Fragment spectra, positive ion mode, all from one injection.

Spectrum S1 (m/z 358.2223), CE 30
68.9698 (33)  88.1120 (100) [C5H14N+]  169.0850 (41) [C9H13O3+]  304.0709 (30)
Interpretation: Tentative composition C18H32NO6+. Estimated probability 0.52. The spectrum may be mixed. RT = 29.1 min

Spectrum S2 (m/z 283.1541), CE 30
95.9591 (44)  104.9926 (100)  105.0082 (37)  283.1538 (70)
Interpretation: The ion is C15H23O5+. May be an in-source fragment. Much of the strong signal is not assigned to this ion. The spectrum may be mixed. RT = 29.1 min

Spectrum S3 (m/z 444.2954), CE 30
88.1119 (100) [C5H14N+]  99.0446 (47) [C5H7O2+]  102.1271 (53) [C6H16N+]  170.8076 (53)
Interpretation: Tentative composition C23H42NO7+. Estimated probability 0.51. The spectrum may be mixed. RT = 29.1 min

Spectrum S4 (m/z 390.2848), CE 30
59.0601 (55)  74.0965 (100) [C4H12N+]  88.1121 (84) [C5H14N+]  149.0236 (95) [C8H5O3+]  169.0864 (63) [C9H13O3+]  286.1703 (39)  320.1558 (43)
Interpretation: Tentative composition C20H40NO6+. This scan alone may not settle the call. Estimated probability 0.83. The spectrum may be mixed. RT = 29.1 min

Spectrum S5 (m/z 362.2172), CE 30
55.0541 (16) [C4H7+]  57.0334 (19) [C3H5O+]  59.0490 (16) [C3H7O+]  67.0542 (10) [C5H7+]  69.0698 (14) [C5H9+]  71.0490 (21) [C4H7O+]  73.0648 (10) [C4H9O+]  74.0963 (43) [C4H12N+]  85.0648 (12) [C5H9O+]  88.1117 (21) [C5H14N+]  95.0493 (9) [C6H7O+]  95.0855 (17) [C7H11+]  97.0646 (69) [C6H9O+]  99.0438 (100) [C5H7O2+]  99.0806 (13) [C6H11O+]  101.0596 (45) [C5H9O2+]  104.9920 (36)  109.0646 (12) [C7H9O+]  111.0801 (31) [C7H11O+]  113.0594 (48) [C6H9O2+]  115.0751 (36) [C6H11O2+]  121.1014 (9) [C9H13+]  123.0801 (23) [C8H11O+]  127.0758 (9) [C7H11O2+]  131.0704 (18) [C6H11O3+]  141.0913 (8) [C8H13O2+]  157.0860 (22) [C8H13O3+]  169.0861 (13) [C9H13O3+]
Interpretation: Tentative composition C17H32NO7+. Estimated probability 0.60. RT = 29.1 min.
Candidates for C17H28O7 [M+NH4]+, with the chance of each: 0.14 Monic acid A, CC(=CC(=O)O)CC1OCC(CC2OC2C(C)C(C)O)C(O)C1O; 0.86 something else

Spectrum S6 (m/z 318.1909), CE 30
97.0647 (100) [C6H9O+]  99.0438 (64) [C5H7O2+]  101.0593 (55) [C5H9O2+]  113.0598 (49) [C6H9O2+]  115.0752 (67) [C6H11O2+]  123.0809 (46) [C8H11O+]  157.0861 (59) [C8H13O3+]
Interpretation: Tentative composition C15H28NO6+. Estimated probability 0.87. RT = 29.1 min

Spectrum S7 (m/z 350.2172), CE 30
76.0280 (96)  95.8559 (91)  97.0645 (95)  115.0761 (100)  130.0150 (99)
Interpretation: Tentative composition C16H32NO7+. This scan alone may not settle the call. Much of the strong signal is not assigned to this ion. RT = 29.1 min

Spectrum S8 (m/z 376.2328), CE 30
59.0603 (71)  61.9545 (43)  88.1119 (95) [C5H14N+]  97.0648 (75) [C6H9O+]  99.0441 (75) [C5H7O2+]  101.0601 (48) [C5H9O2+]  113.0595 (100) [C6H9O2+]  123.0795 (54) [C8H11O+]  267.9201 (44)  350.3664 (40)
Interpretation: Tentative composition C18H34NO7+. This scan alone may not settle the call. Estimated probability 0.88. RT = 29.1 min

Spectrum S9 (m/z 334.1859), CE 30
69.0701 (47) [C5H9+]  71.0487 (28) [C4H7O+]  97.0646 (98) [C6H9O+]  101.0596 (61) [C5H9O2+]  111.0432 (28) [C6H7O2+]  111.0807 (37) [C7H11O+]  113.0594 (100) [C6H9O2+]  115.0755 (40) [C6H11O2+]  131.0707 (31) [C6H11O3+]  189.9318 (25)
Interpretation: C15H28NO7+; most likely C15H24O7 as [M+NH4]+. No structure assigned. Estimated probability 0.77. The spectrum may be mixed. RT = 29.1 min

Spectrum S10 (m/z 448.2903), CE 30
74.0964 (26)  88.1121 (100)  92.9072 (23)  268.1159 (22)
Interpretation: The ion is C22H42NO8+. This scan alone may not settle the call. Estimated probability 0.91. RT = 29.1 min

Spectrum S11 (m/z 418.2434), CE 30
88.1122 (100) [C5H14N+]  123.0795 (61) [C8H11O+]  123.9519 (52)  319.7823 (72)
Interpretation: Tentative composition C20H36NO8+. Another ion of the same compound would help confirm this. Estimated probability 0.79. The spectrum may be mixed. RT = 29.1 min

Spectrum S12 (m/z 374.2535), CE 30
74.0964 (100)  88.1121 (78)  123.0801 (35) [C8H11O+]  141.0916 (45) [C8H13O2+]  144.0788 (36)  239.8928 (34)  297.2013 (34)
Interpretation: Tentative composition C19H36NO6+. Estimated probability 0.52. The spectrum may be mixed. RT = 29.1 min

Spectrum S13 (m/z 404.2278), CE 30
71.9383 (26)  88.1121 (100) [C5H14N+]  97.0647 (36) [C6H9O+]  99.0439 (45) [C5H7O2+]  169.0876 (32) [C12H11N+•]  185.8026 (27)
Interpretation: Tentative composition C19H34NO8+. This scan alone may not settle the call. Estimated probability 0.83. The spectrum may be mixed. RT = 29.1 min

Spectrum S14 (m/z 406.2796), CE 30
74.0190 (43)  88.1120 (100) [C5H14N+]  99.0442 (71) [C5H7O2+]  236.1926 (51)  283.0613 (49)
Interpretation: Tentative composition C20H40NO7+. This scan alone may not settle the call. Estimated probability 0.83. The spectrum may be mixed. RT = 29.1 min

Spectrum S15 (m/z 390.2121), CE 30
62.9499 (59)  74.0966 (93)  88.1122 (100)  101.0591 (56) [C5H9O2+]  113.0598 (66) [C6H9O2+]  149.0236 (55) [C8H5O3+]
Interpretation: Tentative composition C18H32NO8+. This scan alone may not settle the call. Estimated probability 0.80. The spectrum may be mixed. RT = 29.1 min

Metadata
Organism: Caenorhabditis elegans
MS platform: Thermo Orbitrap ID-X Tribrid
Medium: NGM plates with OP50, 51 mM NaCl
Material: whole worms (day 1 adults)
Time: day 1 adult
Genotype: wild type
Method: positive mode lipidomics, C18
Run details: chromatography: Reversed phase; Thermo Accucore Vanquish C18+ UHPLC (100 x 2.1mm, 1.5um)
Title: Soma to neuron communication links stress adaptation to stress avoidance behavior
